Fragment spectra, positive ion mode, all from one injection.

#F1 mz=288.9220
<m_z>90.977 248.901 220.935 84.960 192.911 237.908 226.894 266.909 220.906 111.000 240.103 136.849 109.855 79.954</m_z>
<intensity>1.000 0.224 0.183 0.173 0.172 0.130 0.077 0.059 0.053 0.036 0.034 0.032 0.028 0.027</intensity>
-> Likely inorganic or metal-containing ion. Retention time: 0.1 min.

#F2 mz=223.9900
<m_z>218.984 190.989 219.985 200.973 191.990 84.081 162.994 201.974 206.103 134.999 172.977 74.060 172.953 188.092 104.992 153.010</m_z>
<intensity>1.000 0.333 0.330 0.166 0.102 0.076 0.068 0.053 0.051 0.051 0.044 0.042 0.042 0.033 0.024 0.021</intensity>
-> Likely metal adduct ion. Retention time: 0.2 min.

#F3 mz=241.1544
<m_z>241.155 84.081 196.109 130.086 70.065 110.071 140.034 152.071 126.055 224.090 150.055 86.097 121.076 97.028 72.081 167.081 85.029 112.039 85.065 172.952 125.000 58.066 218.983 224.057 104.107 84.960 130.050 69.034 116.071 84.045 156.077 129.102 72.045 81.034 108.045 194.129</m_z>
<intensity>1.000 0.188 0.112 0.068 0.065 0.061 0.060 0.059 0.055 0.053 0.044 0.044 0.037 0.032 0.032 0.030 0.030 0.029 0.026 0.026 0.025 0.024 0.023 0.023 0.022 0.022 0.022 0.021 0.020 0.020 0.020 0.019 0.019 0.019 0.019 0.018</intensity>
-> Ion formula probably C12H21N2O3+. Retention time: 0.3 min.
Peak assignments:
58.066 = C3H8N+
69.034 = C4H5O+
70.065 = C4H8N+
72.045 = C3H6NO+
72.081 = C4H10N+
81.034 = C5H5O+
84.045 = C4H6NO+
84.081 = C5H10N+
85.029 = C4H5O2+
85.065 = C5H9O+
86.097 = C5H12N+
97.028 = C5H5O2+
104.107 = C5H14NO+
108.045 = C6H6NO+
112.039 = C5H6NO2+
116.071 = C5H10NO2+
121.076 = C7H9N2+
126.055 = C6H8NO2+
129.102 = C6H13N2O+
130.050 = C5H8NO3+
130.086 = C6H12NO2+
140.034 = C6H6NO3+
152.071 = C8H10NO2+ (C4H11NO lost)
167.081 = C8H11N2O2+ (C4H10O lost)
241.155 = C12H21N2O3+ (precursor)

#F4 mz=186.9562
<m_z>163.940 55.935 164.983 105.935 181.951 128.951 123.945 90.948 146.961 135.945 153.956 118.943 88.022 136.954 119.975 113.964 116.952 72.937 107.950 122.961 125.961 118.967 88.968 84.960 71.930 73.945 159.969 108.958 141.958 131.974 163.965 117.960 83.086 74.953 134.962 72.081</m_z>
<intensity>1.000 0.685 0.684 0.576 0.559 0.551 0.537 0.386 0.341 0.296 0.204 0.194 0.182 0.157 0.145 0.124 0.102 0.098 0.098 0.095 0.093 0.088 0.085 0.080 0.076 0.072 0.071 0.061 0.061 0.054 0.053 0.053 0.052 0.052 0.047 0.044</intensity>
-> Likely inorganic or metal-containing ion. Retention time: 0.1 min.

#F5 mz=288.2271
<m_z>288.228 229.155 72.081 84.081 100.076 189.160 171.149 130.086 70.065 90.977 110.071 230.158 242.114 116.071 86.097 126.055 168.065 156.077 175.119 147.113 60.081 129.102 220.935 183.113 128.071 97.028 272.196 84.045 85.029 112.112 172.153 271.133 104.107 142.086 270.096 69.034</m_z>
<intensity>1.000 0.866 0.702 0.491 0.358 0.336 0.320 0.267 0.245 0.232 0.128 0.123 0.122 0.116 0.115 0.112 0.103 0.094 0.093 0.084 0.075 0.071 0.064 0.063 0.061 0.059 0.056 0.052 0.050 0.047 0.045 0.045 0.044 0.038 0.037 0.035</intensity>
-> Ion formula probably C14H30N3O3+. Retention time: 0.3 min.
Peak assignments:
60.081 = C3H10N+
69.034 = C4H5O+
70.065 = C4H8N+
72.081 = C4H10N+
84.045 = C4H6NO+
84.081 = C5H10N+
85.029 = C4H5O2+
86.097 = C5H12N+
97.028 = C5H5O2+
100.076 = C5H10NO+
104.107 = C5H14NO+
110.071 = C5H8N3+
112.112 = C7H14N+
116.071 = C5H10NO2+
126.055 = C6H8NO2+
128.071 = C6H10NO2+
129.102 = C6H13N2O+
130.086 = C6H12NO2+
142.086 = C7H12NO2+
147.113 = C6H15N2O2+
156.077 = C6H10N3O2+
171.149 = C9H19N2O+
189.160 = C9H21N2O2+ (C5H9NO lost)
229.155 = C11H21N2O3+ (C3H9N lost)
272.196 = C13H26N3O3+ (CH4 lost)
288.228 = C14H30N3O3+ (precursor)

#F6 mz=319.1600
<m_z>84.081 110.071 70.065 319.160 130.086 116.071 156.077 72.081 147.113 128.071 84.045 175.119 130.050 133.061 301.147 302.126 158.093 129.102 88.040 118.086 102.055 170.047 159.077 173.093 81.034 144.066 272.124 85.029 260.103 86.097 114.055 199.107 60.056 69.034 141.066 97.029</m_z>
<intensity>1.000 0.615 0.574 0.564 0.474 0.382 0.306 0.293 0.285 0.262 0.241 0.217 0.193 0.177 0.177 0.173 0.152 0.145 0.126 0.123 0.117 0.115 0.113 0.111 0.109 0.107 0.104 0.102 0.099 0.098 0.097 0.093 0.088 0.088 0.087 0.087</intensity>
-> Ion formula probably C12H23N4O6+. A better scan would help confirm this. Retention time: 0.3 min.
Peak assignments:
69.034 = C4H5O+
70.065 = C4H8N+
72.081 = C4H10N+
81.034 = C5H5O+
84.045 = C4H6NO+
84.081 = C5H10N+
85.029 = C4H5O2+
86.097 = C5H12N+
88.040 = C3H6NO2+
97.029 = C5H5O2+
102.055 = C4H8NO2+
110.071 = C5H8N3+
114.055 = C5H8NO2+
116.071 = C5H10NO2+
118.086 = C5H12NO2+
128.071 = C6H10NO2+
129.102 = C6H13N2O+
130.050 = C5H8NO3+
130.086 = C6H12NO2+
133.061 = C4H9N2O3+
141.066 = C6H9N2O2+
144.066 = C6H10NO3+
147.113 = C6H15N2O2+
156.077 = C6H10N3O2+
158.093 = C6H12N3O2+
159.077 = C6H11N2O3+
173.093 = C7H13N2O3+
175.119 = C6H15N4O2+
199.107 = C9H15N2O3+
272.124 = C11H18N3O5+ (CH5NO lost)
319.160 = C12H23N4O6+ (precursor)

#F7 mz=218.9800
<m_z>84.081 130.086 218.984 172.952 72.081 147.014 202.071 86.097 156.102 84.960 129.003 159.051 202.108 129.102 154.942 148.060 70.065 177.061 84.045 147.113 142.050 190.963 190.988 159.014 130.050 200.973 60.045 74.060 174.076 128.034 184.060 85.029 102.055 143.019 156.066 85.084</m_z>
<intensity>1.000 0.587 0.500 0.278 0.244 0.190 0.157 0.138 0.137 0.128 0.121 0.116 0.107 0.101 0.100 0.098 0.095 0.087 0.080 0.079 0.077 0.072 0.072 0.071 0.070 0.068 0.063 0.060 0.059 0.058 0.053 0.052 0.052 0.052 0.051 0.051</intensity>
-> Likely inorganic or metal-containing ion. A better scan would help confirm this. Retention time: 0.3 min.

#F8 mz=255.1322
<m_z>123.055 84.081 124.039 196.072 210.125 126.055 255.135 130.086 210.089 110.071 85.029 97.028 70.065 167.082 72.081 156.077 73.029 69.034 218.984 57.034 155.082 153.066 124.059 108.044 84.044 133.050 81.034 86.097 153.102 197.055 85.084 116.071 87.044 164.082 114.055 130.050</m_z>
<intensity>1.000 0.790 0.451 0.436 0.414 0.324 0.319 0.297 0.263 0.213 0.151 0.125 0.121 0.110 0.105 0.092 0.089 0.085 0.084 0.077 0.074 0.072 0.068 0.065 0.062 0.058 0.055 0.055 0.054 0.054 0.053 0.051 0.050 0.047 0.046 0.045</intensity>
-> Ion C10H20N2NaO4+, likely [M+Na]+ of C10H20N2O4; structure open. This ion alone may not settle the call. Retention time: 0.3 min.
Peak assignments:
57.034 = C3H5O+
69.034 = C4H5O+
70.065 = C4H8N+
72.081 = C4H10N+
73.029 = C3H5O2+
81.034 = C5H5O+
84.044 = C4H6NO+
84.081 = C5H10N+
85.029 = C4H5O2+
86.097 = C5H12N+
87.044 = C4H7O2+
97.028 = C5H5O2+
108.044 = C6H6NO+
114.055 = C5H8NO2+
116.071 = C5H10NO2+
123.055 = C6H7N2O+
124.039 = C6H6NO2+
126.055 = C6H8NO2+
130.050 = C5H8NO3+
130.086 = C6H12NO2+
133.050 = C5H9O4+
153.066 = C7H9N2O2+
153.102 = C8H13N2O+
155.082 = C7H11N2O2+
167.082 = C8H11N2O2+ (C2H9NaO2 lost)

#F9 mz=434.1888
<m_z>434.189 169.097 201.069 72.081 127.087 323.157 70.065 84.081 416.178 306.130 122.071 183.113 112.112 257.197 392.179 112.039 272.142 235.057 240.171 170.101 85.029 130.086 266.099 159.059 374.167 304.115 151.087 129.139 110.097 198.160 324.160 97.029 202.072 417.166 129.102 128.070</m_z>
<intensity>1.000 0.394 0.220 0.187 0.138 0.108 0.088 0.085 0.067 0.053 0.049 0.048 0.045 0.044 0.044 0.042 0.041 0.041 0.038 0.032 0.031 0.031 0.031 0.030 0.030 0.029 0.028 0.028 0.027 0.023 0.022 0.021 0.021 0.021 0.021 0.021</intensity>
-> Ion C17H32N5O4S2+, likely [M+H]+ of C17H31N5O4S2; structure open. Class: Carboxylic acids and derivatives. Retention time: 0.3 min.
Peak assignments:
70.065 = C4H8N+
72.081 = C4H10N+
84.081 = C5H10N+
85.029 = C4H5O2+
97.029 = C5H5O2+
110.097 = C7H12N+
112.039 = C5H6NO2+
112.112 = C7H14N+
122.071 = C6H8N3+
127.087 = C6H11N2O+
128.070 = C6H10NO2+
129.102 = C6H13N2O+
129.139 = C7H17N2+
130.086 = C6H12NO2+
151.087 = C8H11N2O+
159.059 = C6H11N2OS+
169.097 = C8H13N2O2+
183.113 = C9H15N2O2+
198.160 = C10H20N3O+
240.171 = C12H22N3O2+
257.197 = C12H25N4O2+
266.099 = C9H20N3O2S2+
272.142 = C12H22N3O2S+
304.115 = C12H22N3O2S2+
323.157 = C12H27N4O2S2+
374.167 = C15H28N5O2S2+ (C2H4O2 lost)
392.179 = C15H30N5O3S2+ (C2H2O lost)
416.178 = C17H30N5O3S2+ (H2O lost)
434.189 = C17H32N5O4S2+ (precursor)

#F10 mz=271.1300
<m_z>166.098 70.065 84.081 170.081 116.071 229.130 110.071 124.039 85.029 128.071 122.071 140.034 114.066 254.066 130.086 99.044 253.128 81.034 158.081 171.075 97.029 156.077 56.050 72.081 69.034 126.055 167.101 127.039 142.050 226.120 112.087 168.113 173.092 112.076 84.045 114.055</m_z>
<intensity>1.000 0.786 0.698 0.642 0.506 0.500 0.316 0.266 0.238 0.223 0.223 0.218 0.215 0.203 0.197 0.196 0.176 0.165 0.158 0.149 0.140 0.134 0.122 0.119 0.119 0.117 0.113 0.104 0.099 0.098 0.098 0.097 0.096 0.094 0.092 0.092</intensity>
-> Ion formula probably C12H19N2O5+. Retention time: 0.3 min.
Peak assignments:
56.050 = C3H6N+
69.034 = C4H5O+
70.065 = C4H8N+
72.081 = C4H10N+
81.034 = C5H5O+
84.045 = C4H6NO+
84.081 = C5H10N+
85.029 = C4H5O2+
97.029 = C5H5O2+
99.044 = C5H7O2+
114.055 = C5H8NO2+
116.071 = C5H10NO2+
124.039 = C6H6NO2+
126.055 = C6H8NO2+
127.039 = C6H7O3+
128.071 = C6H10NO2+
130.086 = C6H12NO2+
140.034 = C6H6NO3+
142.050 = C6H8NO3+
158.081 = C7H12NO3+
170.081 = C8H12NO3+
171.075 = C7H11N2O3+
173.092 = C7H13N2O3+ (C5H6O2 lost)

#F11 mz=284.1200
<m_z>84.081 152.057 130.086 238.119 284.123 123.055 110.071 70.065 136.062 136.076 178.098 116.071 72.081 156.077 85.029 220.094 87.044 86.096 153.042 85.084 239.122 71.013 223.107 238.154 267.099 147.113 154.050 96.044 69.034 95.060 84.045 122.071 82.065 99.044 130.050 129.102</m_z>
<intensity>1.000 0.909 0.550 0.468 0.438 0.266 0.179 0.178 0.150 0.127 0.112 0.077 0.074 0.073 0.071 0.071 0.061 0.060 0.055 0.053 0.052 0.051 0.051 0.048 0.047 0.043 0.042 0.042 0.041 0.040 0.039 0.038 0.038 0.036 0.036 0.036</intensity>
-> By mass alone: 116.071 C5H10NO2+, 87.044 C4H7O2+, 86.096 C5H12N+, 85.029 C4H5O2+, 84.081 C5H10N+, 72.081 C4H10N+, 71.013 C3H3O2+, 70.065 C4H8N+. Often a marker: 84.081 (lysine or pipecolate immonium), 70.065 (proline immonium); isomers are possible. Retention time: 0.4 min.

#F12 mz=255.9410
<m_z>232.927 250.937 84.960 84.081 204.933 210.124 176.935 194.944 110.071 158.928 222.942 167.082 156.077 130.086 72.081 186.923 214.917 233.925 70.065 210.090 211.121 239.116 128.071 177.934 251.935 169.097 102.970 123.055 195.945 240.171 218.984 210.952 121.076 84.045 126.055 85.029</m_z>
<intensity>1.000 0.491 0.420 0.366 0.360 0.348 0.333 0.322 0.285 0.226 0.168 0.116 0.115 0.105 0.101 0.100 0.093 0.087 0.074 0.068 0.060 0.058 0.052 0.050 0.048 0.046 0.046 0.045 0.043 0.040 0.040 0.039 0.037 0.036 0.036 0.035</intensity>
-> Likely inorganic or metal-containing ion. Retention time: 0.2 min.

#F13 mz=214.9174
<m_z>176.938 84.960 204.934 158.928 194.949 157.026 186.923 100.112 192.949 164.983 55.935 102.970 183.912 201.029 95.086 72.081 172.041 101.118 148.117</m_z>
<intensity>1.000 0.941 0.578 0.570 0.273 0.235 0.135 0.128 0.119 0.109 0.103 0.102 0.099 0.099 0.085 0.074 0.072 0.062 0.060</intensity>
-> Likely inorganic or metal-containing ion. Retention time: 0.1 min.

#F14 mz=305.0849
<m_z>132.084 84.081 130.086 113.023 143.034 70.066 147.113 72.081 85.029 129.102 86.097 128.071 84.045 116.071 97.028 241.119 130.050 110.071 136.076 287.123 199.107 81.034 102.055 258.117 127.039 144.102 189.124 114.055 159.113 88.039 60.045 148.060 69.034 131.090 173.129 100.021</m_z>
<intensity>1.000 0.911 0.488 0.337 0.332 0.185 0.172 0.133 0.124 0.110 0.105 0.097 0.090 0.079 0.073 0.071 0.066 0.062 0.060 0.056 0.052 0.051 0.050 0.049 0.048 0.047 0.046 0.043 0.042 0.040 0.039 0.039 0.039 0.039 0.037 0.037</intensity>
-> Losses from the precursor: C6H10O5 to 143.034. By mass alone: 130.050 C5H8NO3+, 116.071 C5H10NO2+, 113.023 C5H5O3+, 86.097 C5H12N+, 85.029 C4H5O2+, 84.081 C5H10N+, 84.045 C4H6NO+, 72.081 C4H10N+, 70.066 C4H8N+. Often a marker: 84.081 (lysine or pipecolate immonium), 70.066 (proline immonium); isomers are possible. Retention time: 0.4 min.

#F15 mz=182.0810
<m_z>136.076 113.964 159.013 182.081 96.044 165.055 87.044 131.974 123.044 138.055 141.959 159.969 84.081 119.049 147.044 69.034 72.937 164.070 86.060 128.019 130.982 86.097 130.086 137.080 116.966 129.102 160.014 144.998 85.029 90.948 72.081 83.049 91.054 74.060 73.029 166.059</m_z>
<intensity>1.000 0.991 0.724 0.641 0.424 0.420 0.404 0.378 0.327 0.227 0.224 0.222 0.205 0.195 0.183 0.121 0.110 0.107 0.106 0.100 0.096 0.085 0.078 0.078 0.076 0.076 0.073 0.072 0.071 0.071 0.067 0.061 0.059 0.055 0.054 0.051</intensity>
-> Ion formula probably C9H12NO3+. Retention time: 0.3 min.
Peak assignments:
69.034 = C4H5O+
73.029 = C3H5O2+
74.060 = C3H8NO+
83.049 = C5H7O+ (C4H5NO2 lost)
84.081 = C5H10N+ (C4H2O3 lost)
85.029 = C4H5O2+ (C5H7NO lost)
86.060 = C4H8NO+ (C5H4O2 lost)
87.044 = C4H7O2+ (C5H5NO lost)
91.054 = C7H7+ (C2H5NO3 lost)
96.044 = C5H6NO+ (C4H6O2 lost)
119.049 = C8H7O+ (CH5NO2 lost)
123.044 = C7H7O2+ (C2H5NO lost)
136.076 = C8H10NO+ (CH2O2 lost)
138.055 = C7H8NO2+ (C2H4O lost)
147.044 = C9H7O2+ (H2O + NH3 lost)
164.070 = C9H10NO2+ (H2O lost)
165.055 = C9H9O3+ (NH3 lost)
182.081 = C9H12NO3+ (precursor)

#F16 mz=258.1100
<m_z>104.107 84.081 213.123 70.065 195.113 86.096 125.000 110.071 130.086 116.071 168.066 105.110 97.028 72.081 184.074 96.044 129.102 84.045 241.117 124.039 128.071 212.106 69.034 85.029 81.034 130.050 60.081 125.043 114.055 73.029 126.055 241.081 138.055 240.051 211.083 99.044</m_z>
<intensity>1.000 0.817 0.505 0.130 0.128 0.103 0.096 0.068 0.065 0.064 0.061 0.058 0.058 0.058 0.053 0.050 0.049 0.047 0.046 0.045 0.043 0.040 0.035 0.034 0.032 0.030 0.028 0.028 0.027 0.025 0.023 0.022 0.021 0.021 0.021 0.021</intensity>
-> By mass alone: 116.071 C5H10NO2+, 104.107 C5H14NO+, 86.096 C5H12N+, 84.081 C5H10N+, 72.081 C4H10N+, 70.065 C4H8N+. Often a marker: 104.107 (choline), 84.081 (lysine or pipecolate immonium); isomers are possible. Retention time: 0.3 min.

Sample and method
Organism: Mus musculus
Instrument: Q Exactive
Preparation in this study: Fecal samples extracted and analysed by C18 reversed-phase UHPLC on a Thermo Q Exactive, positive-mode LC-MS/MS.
Run details: strain: C57BL/6N; medium: regular chow diet; method: C18 RP UHPLC, Q Exactive, positive mode; material: feces; treatment: sleep disruption; time: before sleep disruption; latitude and longitude as deposited: 42.06 N, 87.67 W
Project: ONR MouseStudy
Accession: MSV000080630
